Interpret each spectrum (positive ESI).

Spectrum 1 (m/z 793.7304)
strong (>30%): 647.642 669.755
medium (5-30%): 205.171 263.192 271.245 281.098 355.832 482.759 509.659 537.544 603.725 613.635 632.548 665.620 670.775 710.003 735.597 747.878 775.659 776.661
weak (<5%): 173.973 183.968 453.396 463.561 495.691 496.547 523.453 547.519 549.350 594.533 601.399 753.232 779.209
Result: Tentative composition C50H97O6+. This scan alone may not settle the call. Some main peaks are unassigned, so the spectrum may be mixed. tR 70.2 min.

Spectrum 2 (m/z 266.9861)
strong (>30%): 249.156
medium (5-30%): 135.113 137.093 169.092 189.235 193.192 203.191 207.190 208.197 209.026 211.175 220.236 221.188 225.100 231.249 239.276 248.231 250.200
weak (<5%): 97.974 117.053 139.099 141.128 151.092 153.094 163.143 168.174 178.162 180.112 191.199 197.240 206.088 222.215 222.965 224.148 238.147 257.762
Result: Reads as inorganic or metal-containing ion. This scan alone may not settle the call. (p = 0.78). tR 68.5 min.

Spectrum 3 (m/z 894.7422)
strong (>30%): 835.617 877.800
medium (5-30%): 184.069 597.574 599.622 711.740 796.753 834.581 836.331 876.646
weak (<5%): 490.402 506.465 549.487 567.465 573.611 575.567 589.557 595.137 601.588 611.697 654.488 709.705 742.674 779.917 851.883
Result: Tentative composition C57H98NO6+. The selected precursor is its M+2 isotope peak. tR 68.6 min.

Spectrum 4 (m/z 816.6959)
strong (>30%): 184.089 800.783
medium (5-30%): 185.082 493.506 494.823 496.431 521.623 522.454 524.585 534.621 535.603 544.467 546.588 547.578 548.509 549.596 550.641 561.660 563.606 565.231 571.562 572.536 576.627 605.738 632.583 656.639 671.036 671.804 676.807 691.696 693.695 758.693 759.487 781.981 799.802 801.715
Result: Tentative composition C46H95N3O6P+. This scan alone may not settle the call. tR 68.4 min.

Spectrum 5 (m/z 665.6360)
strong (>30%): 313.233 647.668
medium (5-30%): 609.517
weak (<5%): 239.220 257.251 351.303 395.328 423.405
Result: Reads as inorganic or metal-containing ion. This scan alone may not settle the call. (p = 0.76). tR 68.0 min.

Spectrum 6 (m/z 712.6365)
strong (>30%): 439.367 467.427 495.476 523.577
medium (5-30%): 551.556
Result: Formula candidates: C43H87NO4P+ (74% of fragment height). tR 67.4 min.

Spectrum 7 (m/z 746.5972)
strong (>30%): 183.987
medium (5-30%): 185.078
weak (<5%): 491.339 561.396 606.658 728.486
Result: Tentative composition C42H83NO7P+. The selected precursor is its M+2 isotope peak. tR 66.1 min.

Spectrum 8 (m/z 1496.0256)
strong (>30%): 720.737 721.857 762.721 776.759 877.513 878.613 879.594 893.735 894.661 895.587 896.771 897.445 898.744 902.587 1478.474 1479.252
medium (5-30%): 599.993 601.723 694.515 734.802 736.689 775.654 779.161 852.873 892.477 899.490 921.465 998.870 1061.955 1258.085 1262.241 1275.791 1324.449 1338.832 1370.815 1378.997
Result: Tentative composition C81H150NaO18P2+. This ion alone may not settle the call. Some main peaks are unassigned, so the spectrum may be mixed. tR 66.2 min.

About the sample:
Organism: Homo sapiens
MS platform: LTQ Orbitrap Velos
Sample metadata: time: 48 h; strain: Calu-3; treatment: mock infection; method: lipidomics LC-MS/MS, positive mode, C18 column, LTQ Orbitrap Velos; material: cultured lung cells, lipid extract; extract: MPLEx chloroform/methanol, organic phase (lipids)
Dataset: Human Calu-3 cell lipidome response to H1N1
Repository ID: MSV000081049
